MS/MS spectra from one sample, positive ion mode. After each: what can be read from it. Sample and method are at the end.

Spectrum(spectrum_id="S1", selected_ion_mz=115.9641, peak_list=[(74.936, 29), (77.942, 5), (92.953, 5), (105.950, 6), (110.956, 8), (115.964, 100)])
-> Reads as inorganic or metal-containing ion. A better scan would help confirm this. Eluted at 12.8 min.

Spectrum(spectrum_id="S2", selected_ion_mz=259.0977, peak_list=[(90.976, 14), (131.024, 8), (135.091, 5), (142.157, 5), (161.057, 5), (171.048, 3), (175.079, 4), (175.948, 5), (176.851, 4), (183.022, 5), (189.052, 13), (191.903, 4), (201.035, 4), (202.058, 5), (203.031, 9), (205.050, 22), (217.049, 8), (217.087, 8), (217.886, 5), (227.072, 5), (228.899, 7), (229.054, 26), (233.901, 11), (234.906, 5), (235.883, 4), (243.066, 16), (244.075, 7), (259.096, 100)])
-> The ion is C15H15O4+. A better scan would help confirm this. Eluted at 12.8 min.

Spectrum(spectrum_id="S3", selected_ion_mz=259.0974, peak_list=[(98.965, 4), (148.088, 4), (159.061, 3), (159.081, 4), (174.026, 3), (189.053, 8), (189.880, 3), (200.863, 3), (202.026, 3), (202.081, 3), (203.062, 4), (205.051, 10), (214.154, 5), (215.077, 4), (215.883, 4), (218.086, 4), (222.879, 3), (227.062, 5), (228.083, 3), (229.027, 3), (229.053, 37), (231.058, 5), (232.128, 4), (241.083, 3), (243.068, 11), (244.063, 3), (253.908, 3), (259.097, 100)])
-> The ion is C15H15O4+. A better scan would help confirm this. Eluted at 12.8 min.

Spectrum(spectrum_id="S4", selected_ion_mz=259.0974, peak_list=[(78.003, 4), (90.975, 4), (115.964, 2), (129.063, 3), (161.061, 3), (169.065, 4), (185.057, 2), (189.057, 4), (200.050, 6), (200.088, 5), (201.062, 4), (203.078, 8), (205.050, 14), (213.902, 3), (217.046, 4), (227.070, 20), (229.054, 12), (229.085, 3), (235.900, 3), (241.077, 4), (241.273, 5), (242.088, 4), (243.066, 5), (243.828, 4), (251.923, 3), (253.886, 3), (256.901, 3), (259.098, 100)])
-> Best ion formula, uncertain: C15H15O4+. Eluted at 12.8 min.

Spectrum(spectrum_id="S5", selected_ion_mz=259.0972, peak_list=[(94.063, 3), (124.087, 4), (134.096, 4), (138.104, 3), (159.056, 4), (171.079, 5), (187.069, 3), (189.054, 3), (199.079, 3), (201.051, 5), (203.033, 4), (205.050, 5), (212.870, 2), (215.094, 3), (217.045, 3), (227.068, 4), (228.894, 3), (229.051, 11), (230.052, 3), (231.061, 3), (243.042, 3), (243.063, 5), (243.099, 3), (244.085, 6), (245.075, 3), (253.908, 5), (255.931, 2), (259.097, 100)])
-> Best ion formula, uncertain: C15H15O4+. Eluted at 12.8 min.

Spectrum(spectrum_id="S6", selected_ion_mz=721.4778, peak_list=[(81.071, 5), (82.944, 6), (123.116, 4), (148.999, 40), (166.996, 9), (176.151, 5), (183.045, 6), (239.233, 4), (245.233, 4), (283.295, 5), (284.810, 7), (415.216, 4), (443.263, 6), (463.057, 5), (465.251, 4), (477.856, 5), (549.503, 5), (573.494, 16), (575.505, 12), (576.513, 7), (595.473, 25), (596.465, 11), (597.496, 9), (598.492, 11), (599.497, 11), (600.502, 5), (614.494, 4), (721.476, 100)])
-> [M+Na]+ of C39H71O8P; probably CCC=CCC=CCC=CCCCCCCCC(=O)OC(COC(=O)CCCCCCCCCCCCCCC)COP(=O)(O)OCC or a near isomer. Class: Glycerophospholipids. A better scan would help confirm this. Eluted at 12.8 min.
Possible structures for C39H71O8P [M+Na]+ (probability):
- CCC=CCC=CCC=CCCCCCCCC(=O)OC(COC(=O)CCCCCCCCCCCCCCC)COP(=O)(O)OCC (36%)
- CCCC=CCC=CCCCCCCCC(=O)OC(COC(=O)CCCCCCCC=CCCCCCCCC)COP(=O)(O)OCC (3%)
- CCC=CCC=CCC=CCCCCCCCCCC(=O)OC(COC(=O)CCCCCCCCCCCCC)COP(=O)(O)OCC (3%)
- other (58%)
Fragment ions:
- 81.071: C6H9+
- 123.116: C9H15+
- 183.045: C12H7O2+
- 549.503: C37H66NaO+
- 721.476: C39H71NaO8P+ precursor

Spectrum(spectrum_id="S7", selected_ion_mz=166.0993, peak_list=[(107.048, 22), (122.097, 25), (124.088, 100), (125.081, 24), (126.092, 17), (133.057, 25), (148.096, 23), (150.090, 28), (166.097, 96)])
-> Losses from the precursor: C2H2O to 124.088. Eluted at 12.8 min.

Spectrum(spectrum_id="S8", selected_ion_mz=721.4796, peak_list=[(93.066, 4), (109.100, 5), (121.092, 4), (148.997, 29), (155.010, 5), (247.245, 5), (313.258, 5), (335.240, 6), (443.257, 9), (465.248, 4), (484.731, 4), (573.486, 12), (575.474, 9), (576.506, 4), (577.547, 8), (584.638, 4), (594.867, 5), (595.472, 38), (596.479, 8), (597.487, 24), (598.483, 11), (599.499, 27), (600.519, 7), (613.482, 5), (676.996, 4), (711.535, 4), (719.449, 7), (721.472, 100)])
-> Best ion formula, uncertain: C41H70O8P+. Eluted at 12.9 min.
Possible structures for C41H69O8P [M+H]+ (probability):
- CCC=CCC=CCC=CCCCCCCCC(=O)OCC(COP(=O)(O)OCC)OC(=O)CCCCCCCC=CCC=CCC=CCC (14%)
- CCC=CCC=CCC=CCC=CCC=CCCCCCC(=O)OC(COC(=O)CCCCCCCC=CCCCC)COP(=O)(O)OCC (9%)
- CCC=CCC=CCC=CCC=CCCCCCCC(=O)OC(COC(=O)CCCCCCCC=CCC=CCCC)COP(=O)(O)OCC (8%)
- CCC=CCC=CCC=CCC=CCCCCC(=O)OC(COC(=O)CCCCCCCC=CCC=CCCCCC)COP(=O)(O)OCC (6%)
- CCC=CCC=CCC=CCCCCCCCCCC(=O)OC(COC(=O)CCCCCC=CCC=CCC=CCC)COP(=O)(O)OCC (6%)
- other (57%)
Fragment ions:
- 109.100: C8H13+
- 155.010: C3H8O5P+
- 443.257: C23H40O6P+
- 573.486: C37H65O4+
- 597.487: C39H65O4+
- 613.482: C39H65O5+
- 721.472: C41H70O8P+ precursor

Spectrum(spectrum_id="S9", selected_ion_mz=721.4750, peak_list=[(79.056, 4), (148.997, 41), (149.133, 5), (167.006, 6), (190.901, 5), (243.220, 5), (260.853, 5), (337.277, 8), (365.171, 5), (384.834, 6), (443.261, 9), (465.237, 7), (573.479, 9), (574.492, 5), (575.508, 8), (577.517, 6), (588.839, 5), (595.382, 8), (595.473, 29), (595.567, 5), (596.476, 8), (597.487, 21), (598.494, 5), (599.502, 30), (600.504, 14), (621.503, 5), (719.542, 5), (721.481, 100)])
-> [M+Na]+ of C39H71O8P; probably CCC=CCC=CCC=CCCCCCCCC(=O)OC(COC(=O)CCCCCCCCCCCCCCC)COP(=O)(O)OCC or a near isomer. Class: Glycerophospholipids. Eluted at 12.9 min.
Possible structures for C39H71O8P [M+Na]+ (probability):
- CCC=CCC=CCC=CCCCCCCCC(=O)OC(COC(=O)CCCCCCCCCCCCCCC)COP(=O)(O)OCC (41%)
- CCCC=CCC=CCCCCCCCC(=O)OC(COC(=O)CCCCCCCC=CCCCCCCCC)COP(=O)(O)OCC (4%)
- CCC=CCC=CCC=CCCCCCCCCCC(=O)OC(COC(=O)CCCCCCCCCCCCC)COP(=O)(O)OCC (3%)
- other (52%)
Fragment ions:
- 148.997: C2H7NaO4P+
- 149.133: C11H17+
- 465.237: C23H39NaO6P+
- 597.487: C37H66NaO4+
- 599.502: C37H68NaO4+
- 721.481: C39H71NaO8P+ precursor

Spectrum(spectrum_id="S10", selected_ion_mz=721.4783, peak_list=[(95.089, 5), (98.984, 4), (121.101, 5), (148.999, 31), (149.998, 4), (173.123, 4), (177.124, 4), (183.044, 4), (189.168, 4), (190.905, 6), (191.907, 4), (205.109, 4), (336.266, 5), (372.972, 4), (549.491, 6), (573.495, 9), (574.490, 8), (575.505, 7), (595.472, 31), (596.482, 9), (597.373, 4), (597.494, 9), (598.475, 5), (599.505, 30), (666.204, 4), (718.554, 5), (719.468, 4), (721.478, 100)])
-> [M+Na]+ of C39H71O8P; probably CCC=CCC=CCC=CCCCCCCCC(=O)OC(COC(=O)CCCCCCCCCCCCCCC)COP(=O)(O)OCC or a near isomer. Class: Glycerophospholipids. A better scan would help confirm this. Eluted at 12.9 min.
Possible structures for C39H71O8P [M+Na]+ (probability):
- CCC=CCC=CCC=CCCCCCCCC(=O)OC(COC(=O)CCCCCCCCCCCCCCC)COP(=O)(O)OCC (36%)
- CCCC=CCC=CCCCCCCCC(=O)OC(COC(=O)CCCCCCCC=CCCCCCCCC)COP(=O)(O)OCC (3%)
- CCC=CCC=CCC=CCCCCCCCCCC(=O)OC(COC(=O)CCCCCCCCCCCCC)COP(=O)(O)OCC (3%)
- other (58%)
Fragment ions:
- 121.101: C9H13+
- 177.124: C10H18NaO+
- 183.044: C12H7O2+
- 549.491: C35H65O4+
- 599.505: C37H68NaO4+
- 721.478: C39H71NaO8P+ precursor

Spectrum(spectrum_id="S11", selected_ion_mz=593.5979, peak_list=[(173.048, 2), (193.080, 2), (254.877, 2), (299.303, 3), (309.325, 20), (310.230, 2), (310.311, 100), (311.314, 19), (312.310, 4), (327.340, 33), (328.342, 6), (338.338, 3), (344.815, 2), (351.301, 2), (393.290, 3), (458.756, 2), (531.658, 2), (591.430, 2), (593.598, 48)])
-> Tentatively CCCCCCCCCCCCCCCCCC(=O)NCCNC(=O)CCCCCCCCCCCCCCCCC or a related isomer (C38H76N2O2, [M+H]+). A better scan would help confirm this. Eluted at 12.9 min.
Possible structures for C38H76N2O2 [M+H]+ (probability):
- CCCCCCCCCCCCCCCCCC(=O)NCCNC(=O)CCCCCCCCCCCCCCCCC (61%)
- N-(2-aminoethyl)-N-octadecanoyloctadecanamide, CCCCCCCCCCCCCCCCCC(=O)N(CCN)C(=O)CCCCCCCCCCCCCCCCC (4%)
- other (35%)
Fragment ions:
- 309.325: C20H41N2+
- 310.311: C20H40NO+
- 593.598: C38H77N2O2+ precursor

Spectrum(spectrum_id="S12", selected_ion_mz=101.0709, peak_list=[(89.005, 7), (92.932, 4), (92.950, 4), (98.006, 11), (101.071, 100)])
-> Likely formula C4H8N2O ([M+H]+, ion C4H9N2O+). Eluted at 12.9 min.

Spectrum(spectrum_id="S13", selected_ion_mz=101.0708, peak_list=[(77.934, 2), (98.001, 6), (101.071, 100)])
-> Best ion formula, uncertain: C4H9N2O+. A better scan would help confirm this. Eluted at 13.0 min.

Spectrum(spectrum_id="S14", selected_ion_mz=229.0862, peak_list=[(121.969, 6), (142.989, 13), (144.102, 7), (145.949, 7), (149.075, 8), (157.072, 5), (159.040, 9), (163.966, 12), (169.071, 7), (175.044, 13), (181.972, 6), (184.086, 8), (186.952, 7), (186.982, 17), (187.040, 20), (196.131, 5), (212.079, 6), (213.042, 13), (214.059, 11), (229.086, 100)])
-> The ion is C14H13O3+. A better scan would help confirm this. Eluted at 13.1 min.

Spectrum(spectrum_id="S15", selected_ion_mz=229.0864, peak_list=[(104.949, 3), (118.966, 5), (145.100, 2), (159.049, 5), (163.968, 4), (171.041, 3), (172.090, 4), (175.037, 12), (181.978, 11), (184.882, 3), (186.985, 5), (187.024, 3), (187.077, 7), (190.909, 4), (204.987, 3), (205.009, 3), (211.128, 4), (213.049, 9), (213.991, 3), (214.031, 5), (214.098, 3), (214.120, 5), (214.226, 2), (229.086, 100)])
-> The ion is C14H13O3+. A better scan would help confirm this. Eluted at 13.1 min.

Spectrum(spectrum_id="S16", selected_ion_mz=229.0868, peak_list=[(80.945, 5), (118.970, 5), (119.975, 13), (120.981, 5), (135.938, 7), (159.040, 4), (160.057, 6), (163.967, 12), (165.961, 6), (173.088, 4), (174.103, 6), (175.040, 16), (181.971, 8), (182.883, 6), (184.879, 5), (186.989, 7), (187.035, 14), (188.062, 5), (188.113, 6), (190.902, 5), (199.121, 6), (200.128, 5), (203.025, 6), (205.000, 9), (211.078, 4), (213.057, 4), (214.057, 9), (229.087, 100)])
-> The ion is C14H13O3+. A better scan would help confirm this. Eluted at 13.1 min.

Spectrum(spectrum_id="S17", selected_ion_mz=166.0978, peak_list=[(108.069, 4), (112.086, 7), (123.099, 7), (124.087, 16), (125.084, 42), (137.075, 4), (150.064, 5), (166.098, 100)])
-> Likely formula C8H11N3O ([M+H]+, ion C8H12N3O+). A better scan would help confirm this. Eluted at 13.2 min.
Possible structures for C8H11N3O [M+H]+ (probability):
- N-(2,5-dimethylpyrimidin-4-yl)acetamide, CC(=O)Nc1nc(C)ncc1C (in silico) (7%)
- CC(=O)Nc1cnc(C)nc1C (in silico) (3%)
- CC(=O)Nc1nc(C)cnc1C (in silico) (3%)
- other (87%)
Fragment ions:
- 112.086: C5H10N3+
- 124.087: C6H10N3+
- 166.098: C8H12N3O+ precursor

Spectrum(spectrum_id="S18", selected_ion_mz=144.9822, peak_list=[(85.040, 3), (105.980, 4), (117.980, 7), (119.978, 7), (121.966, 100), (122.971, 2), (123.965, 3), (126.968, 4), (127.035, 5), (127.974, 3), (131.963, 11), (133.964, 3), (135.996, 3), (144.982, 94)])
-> Reads as inorganic or metal-containing ion. Eluted at 13.2 min.

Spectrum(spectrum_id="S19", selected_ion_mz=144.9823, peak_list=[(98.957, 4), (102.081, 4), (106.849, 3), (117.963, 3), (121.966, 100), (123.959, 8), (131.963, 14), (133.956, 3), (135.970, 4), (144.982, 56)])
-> Reads as inorganic or metal-containing ion. Eluted at 13.2 min.

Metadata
Source: Citrus sinensis
Mass spectrometer: maXis 4G
Preparation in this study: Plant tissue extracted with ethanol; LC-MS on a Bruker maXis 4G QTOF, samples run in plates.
Material: Roots
Strain: Hamlin
Hlb disease rating: 1.5
Health: Survivor
Genotype: rootstock: Swingle
Study: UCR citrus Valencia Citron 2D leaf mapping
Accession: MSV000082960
